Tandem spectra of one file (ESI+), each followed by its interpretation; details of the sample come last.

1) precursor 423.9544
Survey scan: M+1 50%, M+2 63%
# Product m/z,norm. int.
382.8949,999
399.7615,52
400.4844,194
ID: Likely inorganic or metal-containing ion. This scan alone may not settle the call. Elutes at 9.8 min. CE 35.

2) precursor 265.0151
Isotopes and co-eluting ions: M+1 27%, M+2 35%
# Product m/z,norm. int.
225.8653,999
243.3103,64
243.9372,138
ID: Likely inorganic or metal-containing ion. This scan alone may not settle the call. Elutes at 9.8 min. CE 35.

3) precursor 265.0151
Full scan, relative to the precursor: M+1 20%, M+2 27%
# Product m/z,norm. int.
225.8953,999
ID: Likely inorganic or metal-containing ion. This scan alone may not settle the call. Elutes at 10.2 min. CE 35.

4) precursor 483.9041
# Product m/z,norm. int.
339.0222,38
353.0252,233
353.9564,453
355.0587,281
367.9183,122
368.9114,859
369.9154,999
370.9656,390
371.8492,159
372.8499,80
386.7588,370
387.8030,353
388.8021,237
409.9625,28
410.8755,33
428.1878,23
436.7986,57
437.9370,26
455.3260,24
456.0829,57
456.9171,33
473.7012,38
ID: Likely inorganic or metal-containing ion. Elutes at 10.0 min. CE 35.

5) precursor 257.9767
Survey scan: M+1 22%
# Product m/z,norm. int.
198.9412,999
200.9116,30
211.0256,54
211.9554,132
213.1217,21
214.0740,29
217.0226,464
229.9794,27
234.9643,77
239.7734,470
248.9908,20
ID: Likely inorganic or metal-containing ion. This scan alone may not settle the call. Elutes at 10.2 min. CE 35.

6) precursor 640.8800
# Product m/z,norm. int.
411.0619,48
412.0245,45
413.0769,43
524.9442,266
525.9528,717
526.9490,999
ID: Likely inorganic or metal-containing ion. Elutes at 9.7 min. CE 35.

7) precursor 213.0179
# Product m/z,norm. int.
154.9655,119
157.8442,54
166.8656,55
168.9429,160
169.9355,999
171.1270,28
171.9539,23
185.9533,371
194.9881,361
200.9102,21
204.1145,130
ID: Likely inorganic or metal-containing ion. Elutes at 9.9 min. CE 35.

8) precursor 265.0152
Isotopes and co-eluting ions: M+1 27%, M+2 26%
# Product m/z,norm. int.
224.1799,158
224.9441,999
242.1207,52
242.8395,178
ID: Likely inorganic or metal-containing ion. Elutes at 9.9 min. CE 35.

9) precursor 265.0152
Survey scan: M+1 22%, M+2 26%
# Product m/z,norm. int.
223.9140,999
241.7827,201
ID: Likely inorganic or metal-containing ion. This scan alone may not settle the call. Elutes at 10.1 min. CE 35.

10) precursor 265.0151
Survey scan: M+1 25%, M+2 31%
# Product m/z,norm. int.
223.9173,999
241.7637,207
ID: Likely inorganic or metal-containing ion. This scan alone may not settle the call. Elutes at 10.1 min. CE 35.

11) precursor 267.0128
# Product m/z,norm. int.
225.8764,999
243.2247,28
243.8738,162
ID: Likely inorganic or metal-containing ion. This scan alone may not settle the call. Elutes at 9.8 min. CE 35.

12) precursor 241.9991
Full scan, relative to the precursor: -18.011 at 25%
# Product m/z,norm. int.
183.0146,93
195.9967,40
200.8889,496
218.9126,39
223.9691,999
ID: Likely inorganic or metal-containing ion. Elutes at 10.1 min. CE 35.

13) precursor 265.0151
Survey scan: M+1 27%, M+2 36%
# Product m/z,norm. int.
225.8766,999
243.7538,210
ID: Likely inorganic or metal-containing ion. This scan alone may not settle the call. Elutes at 10.2 min. CE 35.

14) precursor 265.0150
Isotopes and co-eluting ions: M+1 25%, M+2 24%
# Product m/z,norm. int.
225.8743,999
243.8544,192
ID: Likely inorganic or metal-containing ion. This scan alone may not settle the call. Elutes at 10.2 min. CE 35.

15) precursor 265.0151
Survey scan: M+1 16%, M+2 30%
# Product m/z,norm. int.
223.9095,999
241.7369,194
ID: Likely inorganic or metal-containing ion. This scan alone may not settle the call. Elutes at 10.1 min. CE 35.

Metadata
Listed for the study as a whole: Petroselinum crispum, blank sample
Acquired on: LTQ-FT (Thermo Fisher Scientific)
Sample metadata: tissue: shoot; cultivar: Paramount; treatment: cultivation shelf grown; organism: Petroselinum crispum
Project: LC-MS analysis of parsley
Repository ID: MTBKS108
